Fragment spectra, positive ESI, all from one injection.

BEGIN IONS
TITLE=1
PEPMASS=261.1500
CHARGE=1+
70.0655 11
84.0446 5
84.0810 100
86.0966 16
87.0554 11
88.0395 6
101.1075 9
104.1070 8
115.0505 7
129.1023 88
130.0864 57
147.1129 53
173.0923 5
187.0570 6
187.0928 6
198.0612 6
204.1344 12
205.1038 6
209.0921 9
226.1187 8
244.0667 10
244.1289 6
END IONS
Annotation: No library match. No formula scored well. Fragments with one fitting formula: 70.0655 C4H8N+. It comes off at 0.2 min.

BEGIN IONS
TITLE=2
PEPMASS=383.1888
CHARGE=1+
70.0654 45 C4H8N+
72.0811 19 C4H10N+
74.0605 7 C3H8NO+
84.0446 9 C4H6NO+
84.0810 9 C5H10N+
86.0963 35 C5H12N+
110.0715 24 C5H8N3+
120.0808 36 C8H10N+
121.0838 6
129.1024 18 C6H13N2O+
136.0757 17 C8H10NO+
156.0768 7 C6H10N3O2+
156.2012 4
173.1291 5 C8H17N2O2+
183.1497 6 C10H19N2O+
206.0684 5
234.0618 5
252.0729 100 C9H13N2NaO5+•
270.1068 36 C9H17N3NaO5+ loss of C6H11NO
286.1769 5 C13H24N3O4+ loss of C2H4NNaO2
365.1852 5
383.1895 65 C15H28N4NaO6+ (precursor)
END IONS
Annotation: Tentative composition C15H28N4NaO6+. (p = 0.69). It comes off at 0.6 min.

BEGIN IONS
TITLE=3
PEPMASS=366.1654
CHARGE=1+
70.0655 30 C4H8N+
72.0810 17 C4H10N+
74.0605 6 C3H8NO+
76.0729 4
84.0445 17 C4H6NO+
84.0810 16 C5H10N+
86.0965 48 C5H12N+
88.0395 6 C3H6NO2+
90.0549 5 C3H8NO2+
102.0550 14 C4H8NO2+
110.0716 17 C5H8N3+
120.0809 100 C8H10N+
124.0867 4 C6H10N3+
129.1023 18 C6H13N2O+
130.0865 5 C6H12NO2+
136.0762 18 C8H10NO+
138.0548 15 C7H8NO2+
156.0777 8 C6H10N3O2+
186.0914 7 C12H12NO+ loss of C5H12N2O5
201.0878 18 C8H13N2O4+ loss of C9H11NO2
249.1232 37 C13H17N2O3+ loss of C4H7NO3
277.1183 14 C14H17N2O4+ loss of C3H7NO2
END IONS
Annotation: C17H24N3O6+; most likely C17H23N3O6 as [M+H]+. No structure assigned. (p = 0.88). It comes off at 0.7 min.

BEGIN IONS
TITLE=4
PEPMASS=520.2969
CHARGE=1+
70.0655 12 C4H8N+
72.0812 8 C4H10N+
74.0603 11 C3H8NO+
84.0448 7 C4H6NO+
86.0966 100 C5H12N+
87.0554 6 C3H7N2O+
101.0712 9 C4H9N2O+
102.0550 11 C4H8NO2+
104.9831 6
129.1026 11 C6H13N2O+
141.0649 9
142.1224 9 C8H16NO+
146.1887 6
172.0722 11 C6H10N3O3+
173.1288 100 C8H17N2O2+
187.1440 31 C9H19N2O2+
201.1237 95 C9H17N2O3+
207.0980 13 C7H15N2O5+
215.1388 47 C10H19N2O3+
284.1595 8
302.1687 9 C8H24N5O7+
END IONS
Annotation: C22H42N5O9+; most likely C22H41N5O9 as [M+H]+. No structure assigned. (p = 0.81). It comes off at 0.7 min.

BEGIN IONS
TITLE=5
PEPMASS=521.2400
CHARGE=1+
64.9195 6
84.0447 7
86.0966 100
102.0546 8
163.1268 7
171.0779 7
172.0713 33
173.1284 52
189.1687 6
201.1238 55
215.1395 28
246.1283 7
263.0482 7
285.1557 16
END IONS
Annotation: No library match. No formula scored well. Fragments with one fitting formula: 172.0713 C6H10N3O3+, 102.0546 C4H8NO2+, 86.0966 C5H12N+, 84.0447 C4H6NO+. It comes off at 0.7 min.

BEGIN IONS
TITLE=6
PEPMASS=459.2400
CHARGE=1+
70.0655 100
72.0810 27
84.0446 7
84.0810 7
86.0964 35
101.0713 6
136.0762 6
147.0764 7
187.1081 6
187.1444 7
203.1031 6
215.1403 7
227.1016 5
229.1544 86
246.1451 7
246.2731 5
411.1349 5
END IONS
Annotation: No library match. No formula scored well. Fragments with one fitting formula: 147.0764 C5H11N2O3+, 136.0762 C8H10NO+, 101.0713 C4H9N2O+, 86.0964 C5H12N+, 84.0810 C5H10N+, 84.0446 C4H6NO+, 72.0810 C4H10N+, 70.0655 C4H8N+. It comes off at 1.1 min.

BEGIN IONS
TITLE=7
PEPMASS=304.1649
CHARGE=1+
70.0655 23 C4H8N+
72.0811 63 C4H10N+
84.0446 4 C4H6NO+
84.0811 15 C5H10N+
86.0967 27 C5H12N+
98.0600 3
110.0715 18 C5H8N3+ loss of C11H14O3
116.0707 11 C5H10NO2+ loss of C11H12N2O
120.0806 9 C8H10N+ loss of C8H12N2O3
129.1019 4 C6H13N2O+ loss of C10H9NO2
130.0652 17 C9H8N+ loss of C7H14N2O3
132.0807 28 C9H10N+ loss of C7H12N2O3
144.0809 33 C10H10N+ loss of C6H12N2O3
159.0919 100 C10H11N2+ loss of C6H11NO3
170.0605 19 C11H8NO+ loss of C5H14N2O2
188.0709 44 C11H10NO2+ loss of C5H12N2O
205.0976 25 C11H13N2O2+ loss of C5H9NO
226.8938 4
259.1442 4
287.1390 49 C16H19N2O3+ loss of NH3
288.1419 4
304.1664 4 C16H22N3O3+ (precursor)
END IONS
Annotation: [M+H]+ of C16H21N3O3; probably Val-trp, CC(C)C(N)C(=O)NC(Cc1c[nH]c2ccccc12)C(=O)O or a near isomer. (p = 0.75). It comes off at 2.1 min.
Possible structures for C16H21N3O3 [M+H]+ (probability): 0.75 Val-trp, CC(C)C(N)C(=O)NC(Cc1c[nH]c2ccccc12)C(=O)O; 0.04 tryptophylvaline, CC(C)C(NC(=O)C(N)Cc1c[nH]c2ccccc12)C(=O)O; 0.03 2-(2-aminopentanoylamino)-3-(1H-indol-3-yl)propanoic acid, CCCC(N)C(=O)NC(Cc1c[nH]c2ccccc12)C(=O)O; 0.18 not listed

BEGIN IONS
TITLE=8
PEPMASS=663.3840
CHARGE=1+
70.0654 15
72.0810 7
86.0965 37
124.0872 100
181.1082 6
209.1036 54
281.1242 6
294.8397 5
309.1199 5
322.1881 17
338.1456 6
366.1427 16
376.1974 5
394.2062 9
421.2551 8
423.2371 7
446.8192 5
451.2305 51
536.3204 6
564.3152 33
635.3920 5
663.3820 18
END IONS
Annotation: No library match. No formula scored well. Fragments with one fitting formula: 124.0872 C6H10N3+, 86.0965 C5H12N+, 72.0810 C4H10N+, 70.0654 C4H8N+. It comes off at 2.2 min.

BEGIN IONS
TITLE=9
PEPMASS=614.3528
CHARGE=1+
70.0655 100 C4H8N+
72.0810 22 C4H10N+
84.0444 9 C4H6NO+
84.0808 11 C5H10N+
86.0966 37 C5H12N+
102.0551 7 C4H8NO2+
110.0714 10 C5H8N3+
127.0867 12 C6H11N2O+
129.1024 23 C6H13N2O+
130.0869 8 C6H12NO2+
141.1015 7
147.1128 20 C6H15N2O2+
155.0814 56 C7H11N2O2+
167.2182 6
217.0835 7 C9H9N6O+
218.1505 12 C9H20N3O3+
256.1306 12
284.1243 68 C12H18N3O5+
369.2168 6
397.2089 7 C18H29N4O6+
549.8187 6
614.3530 26 C27H48N7O9+ (precursor)
END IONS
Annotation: Tentative composition C27H48N7O9+. (p = 0.70). It comes off at 2.2 min.

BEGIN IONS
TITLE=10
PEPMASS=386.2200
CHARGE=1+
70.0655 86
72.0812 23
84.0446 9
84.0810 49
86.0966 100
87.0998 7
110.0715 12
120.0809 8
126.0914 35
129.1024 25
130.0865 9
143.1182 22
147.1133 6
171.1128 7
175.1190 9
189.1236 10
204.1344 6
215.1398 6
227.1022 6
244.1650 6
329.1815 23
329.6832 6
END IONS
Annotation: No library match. No formula scored well. Fragments with one fitting formula: 147.1133 C6H15N2O2+, 143.1182 C7H15N2O+, 130.0865 C6H12NO2+, 129.1024 C6H13N2O+, 126.0914 C7H12NO+, 120.0809 C8H10N+, 110.0715 C5H8N3+, 86.0966 C5H12N+, 84.0810 C5H10N+, 84.0446 C4H6NO+, 72.0812 C4H10N+, 70.0655 C4H8N+. It comes off at 2.3 min.

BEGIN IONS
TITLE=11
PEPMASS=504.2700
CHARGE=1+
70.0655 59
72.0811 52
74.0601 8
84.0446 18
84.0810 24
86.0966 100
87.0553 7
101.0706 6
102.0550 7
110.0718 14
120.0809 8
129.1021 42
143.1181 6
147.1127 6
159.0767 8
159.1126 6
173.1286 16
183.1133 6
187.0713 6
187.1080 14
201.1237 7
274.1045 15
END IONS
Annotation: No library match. Formula candidates: C26H38N3O7+ (score 0.39, explains 100%). Fragments with one fitting formula: 173.1286 C8H17N2O2+, 159.0767 C6H11N2O3+, 147.1127 C6H15N2O2+, 143.1181 C7H15N2O+, 120.0809 C8H10N+, 102.0550 C4H8NO2+, 101.0706 C4H9N2O+, 87.0553 C3H7N2O+, 86.0966 C5H12N+, 84.0810 C5H10N+, 84.0446 C4H6NO+, 74.0601 C3H8NO+, 72.0811 C4H10N+, 70.0655 C4H8N+. It comes off at 2.3 min.

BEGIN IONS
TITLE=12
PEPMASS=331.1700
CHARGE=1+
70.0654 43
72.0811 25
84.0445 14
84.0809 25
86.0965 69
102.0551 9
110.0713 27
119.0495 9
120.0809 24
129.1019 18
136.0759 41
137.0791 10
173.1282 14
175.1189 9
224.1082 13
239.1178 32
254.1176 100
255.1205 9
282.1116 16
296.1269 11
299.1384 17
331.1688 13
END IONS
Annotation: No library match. No formula scored well. Fragments with one fitting formula: 136.0759 C8H10NO+, 120.0809 C8H10N+, 110.0713 C5H8N3+, 102.0551 C4H8NO2+, 86.0965 C5H12N+, 84.0809 C5H10N+, 84.0445 C4H6NO+, 72.0811 C4H10N+, 70.0654 C4H8N+. It comes off at 2.3 min.

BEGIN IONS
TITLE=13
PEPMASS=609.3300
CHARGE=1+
70.0656 29 C4H8N+
72.0811 14 C4H10N+
84.0809 40 C5H10N+
86.0967 40 C5H12N+
87.0556 5 C3H7N2O+
101.0712 4
110.0713 17 C5H8N3+
120.0810 10 C8H10N+
129.1023 100 C6H13N2O+
136.0759 13 C8H10NO+
173.1285 43 C8H17N2O2+
184.1088 4 C8H14N3O2+
201.1237 15 C9H17N2O3+
209.0923 13 C10H13N2O3+
226.1189 39 C10H16N3O3+
244.0931 6
244.1294 20
294.1815 13 C15H24N3O3+
315.1310 5
316.1494 5
409.2090 4
609.3253 15
END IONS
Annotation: Tentative composition C25H46N8NaO8+. This ion alone may not settle the call. (p = 0.67). It comes off at 2.3 min.

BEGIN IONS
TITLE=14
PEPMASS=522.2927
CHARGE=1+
70.0655 51 C4H8N+
72.0811 17 C4H10N+
74.0603 3
84.0446 15 C4H6NO+
84.0809 45 C5H10N+
86.0965 70 C5H12N+
101.0706 3
102.0549 4
110.0713 11 C5H8N3+
120.0809 31 C8H10N+
129.1023 100 C6H13N2O+
136.0759 4 C8H10NO+
147.1128 4 C6H15N2O2+
183.1125 3
209.0919 4
217.1181 20 C9H17N2O4+
226.1187 19 C10H16N3O3+
244.1301 8 C10H18N3O4+
277.1549 3
294.1818 17 C15H24N3O3+
409.2104 3
522.2932 13 C25H40N5O7+ (precursor)
END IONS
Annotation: C25H40N5O7+; most likely C25H39N5O7 as [M+H]+. No structure assigned. (p = 0.71). It comes off at 2.3 min.

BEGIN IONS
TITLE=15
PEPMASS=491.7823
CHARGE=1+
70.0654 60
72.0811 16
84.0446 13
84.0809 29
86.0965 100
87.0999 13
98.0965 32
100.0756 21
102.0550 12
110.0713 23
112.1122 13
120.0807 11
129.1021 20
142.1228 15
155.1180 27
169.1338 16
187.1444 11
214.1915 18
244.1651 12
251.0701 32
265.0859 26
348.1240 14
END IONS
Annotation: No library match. No formula scored well. Fragments with one fitting formula: 169.1338 C9H17N2O+, 155.1180 C8H15N2O+, 142.1228 C8H16NO+, 120.0807 C8H10N+, 112.1122 C7H14N+, 110.0713 C5H8N3+, 102.0550 C4H8NO2+, 100.0756 C5H10NO+, 98.0965 C6H12N+, 86.0965 C5H12N+, 84.0809 C5H10N+, 84.0446 C4H6NO+, 72.0811 C4H10N+, 70.0654 C4H8N+. It comes off at 2.3 min.

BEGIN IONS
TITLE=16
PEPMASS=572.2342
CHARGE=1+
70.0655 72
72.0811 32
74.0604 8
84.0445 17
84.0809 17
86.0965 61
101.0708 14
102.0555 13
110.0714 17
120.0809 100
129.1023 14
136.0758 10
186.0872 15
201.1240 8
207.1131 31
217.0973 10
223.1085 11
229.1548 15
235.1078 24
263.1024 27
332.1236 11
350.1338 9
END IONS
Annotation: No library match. No formula scored well. Fragments with one fitting formula: 136.0758 C8H10NO+, 129.1023 C6H13N2O+, 120.0809 C8H10N+, 110.0714 C5H8N3+, 102.0555 C4H8NO2+, 101.0708 C4H9N2O+, 86.0965 C5H12N+, 84.0809 C5H10N+, 84.0445 C4H6NO+, 74.0604 C3H8NO+, 72.0811 C4H10N+, 70.0655 C4H8N+. It comes off at 2.7 min.

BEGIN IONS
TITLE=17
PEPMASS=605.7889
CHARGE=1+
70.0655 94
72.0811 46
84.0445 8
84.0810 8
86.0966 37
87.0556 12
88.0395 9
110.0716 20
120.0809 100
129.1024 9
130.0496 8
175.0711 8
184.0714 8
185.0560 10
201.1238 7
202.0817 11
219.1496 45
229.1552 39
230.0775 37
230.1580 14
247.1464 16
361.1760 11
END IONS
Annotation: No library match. No formula scored well. Fragments with one fitting formula: 130.0496 C5H8NO3+, 129.1024 C6H13N2O+, 120.0809 C8H10N+, 110.0716 C5H8N3+, 88.0395 C3H6NO2+, 87.0556 C3H7N2O+, 86.0966 C5H12N+, 84.0810 C5H10N+, 84.0445 C4H6NO+, 72.0811 C4H10N+, 70.0655 C4H8N+. It comes off at 2.8 min.

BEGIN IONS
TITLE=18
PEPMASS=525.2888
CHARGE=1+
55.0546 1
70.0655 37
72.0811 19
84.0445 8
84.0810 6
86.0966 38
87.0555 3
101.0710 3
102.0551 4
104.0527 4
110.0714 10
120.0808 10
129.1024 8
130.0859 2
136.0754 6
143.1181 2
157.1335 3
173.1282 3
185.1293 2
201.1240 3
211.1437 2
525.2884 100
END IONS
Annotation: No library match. Formula candidates: C29H41N4O3S+ (score 0.16, explains 100%). Fragments with one fitting formula: 157.1335 C8H17N2O+, 129.1024 C6H13N2O+, 120.0808 C8H10N+, 110.0714 C5H8N3+, 102.0551 C4H8NO2+, 101.0710 C4H9N2O+, 87.0555 C3H7N2O+, 86.0966 C5H12N+, 84.0810 C5H10N+, 84.0445 C4H6NO+, 72.0811 C4H10N+, 70.0655 C4H8N+. It comes off at 2.9 min.

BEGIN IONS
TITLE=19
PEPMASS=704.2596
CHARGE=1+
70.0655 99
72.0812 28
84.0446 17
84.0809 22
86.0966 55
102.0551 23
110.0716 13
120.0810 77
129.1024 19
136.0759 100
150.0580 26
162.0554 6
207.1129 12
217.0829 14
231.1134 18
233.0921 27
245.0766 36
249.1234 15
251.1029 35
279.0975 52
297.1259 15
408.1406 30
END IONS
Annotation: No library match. Formula candidates: C38H39N3NaO9+ (score 0.18, explains 95%). Fragments with one fitting formula: 136.0759 C8H10NO+, 129.1024 C6H13N2O+, 120.0810 C8H10N+, 110.0716 C5H8N3+, 102.0551 C4H8NO2+, 86.0966 C5H12N+, 84.0809 C5H10N+, 84.0446 C4H6NO+, 72.0812 C4H10N+, 70.0655 C4H8N+. It comes off at 3.0 min.

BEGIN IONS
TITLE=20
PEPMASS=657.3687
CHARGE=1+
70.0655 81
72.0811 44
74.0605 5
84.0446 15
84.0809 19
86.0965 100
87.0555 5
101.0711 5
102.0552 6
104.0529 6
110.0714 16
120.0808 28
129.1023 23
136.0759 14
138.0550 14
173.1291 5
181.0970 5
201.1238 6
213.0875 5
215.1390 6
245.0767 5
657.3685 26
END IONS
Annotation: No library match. No formula scored well. Fragments with one fitting formula: 173.1291 C8H17N2O2+, 138.0550 C7H8NO2+, 136.0759 C8H10NO+, 129.1023 C6H13N2O+, 120.0808 C8H10N+, 110.0714 C5H8N3+, 102.0552 C4H8NO2+, 101.0711 C4H9N2O+, 86.0965 C5H12N+, 84.0809 C5H10N+, 84.0446 C4H6NO+, 74.0605 C3H8NO+, 72.0811 C4H10N+, 70.0655 C4H8N+. It comes off at 3.2 min.

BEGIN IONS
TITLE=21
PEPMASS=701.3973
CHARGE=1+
70.0655 100 C4H8N+
72.0812 38 C4H10N+
74.0604 5 C3H8NO+
84.0445 20 C4H6NO+
84.0808 19 C5H10N+
86.0965 81 C5H12N+
101.0710 5 C4H9N2O+
102.0551 13 C4H8NO2+
110.0714 17 C5H8N3+
116.0708 4 C5H10NO2+
120.0810 19 C8H10N+
129.1021 25 C6H13N2O+
136.0760 13 C8H10NO+
155.0820 5 C7H11N2O2+
159.0915 4 C10H11N2+
185.0926 4 C8H13N2O3+
187.1078 4 C8H15N2O3+
201.1233 17 C9H17N2O3+
212.1018 4
215.1395 11 C10H19N2O3+
226.1208 4
701.3949 28 C34H53N8O8+ (precursor)
END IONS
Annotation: Tentative composition C34H53N8O8+. This ion alone may not settle the call. (p = 0.62). It comes off at 3.2 min.

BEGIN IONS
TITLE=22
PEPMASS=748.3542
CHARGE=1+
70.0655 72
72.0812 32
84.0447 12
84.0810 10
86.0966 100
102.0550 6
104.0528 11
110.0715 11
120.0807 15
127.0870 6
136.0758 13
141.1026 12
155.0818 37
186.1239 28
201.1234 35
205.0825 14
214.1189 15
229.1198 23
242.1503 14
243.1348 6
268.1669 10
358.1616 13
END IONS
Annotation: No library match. No formula scored well. Fragments with one fitting formula: 155.0818 C7H11N2O2+, 141.1026 C7H13N2O+, 136.0758 C8H10NO+, 127.0870 C6H11N2O+, 120.0807 C8H10N+, 110.0715 C5H8N3+, 102.0550 C4H8NO2+, 86.0966 C5H12N+, 84.0810 C5H10N+, 84.0447 C4H6NO+, 72.0812 C4H10N+, 70.0655 C4H8N+. It comes off at 3.3 min.

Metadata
Organism: Mus musculus
Instrument: Q Exactive
Preparation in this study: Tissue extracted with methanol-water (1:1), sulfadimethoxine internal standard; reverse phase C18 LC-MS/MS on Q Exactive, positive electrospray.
Sample: extract: methanol-water (1:1); method: reverse phase C18, positive ESI, Q Exactive; material: ileum
Data set: ABX 3D Mouse Plates 1-16
Accession: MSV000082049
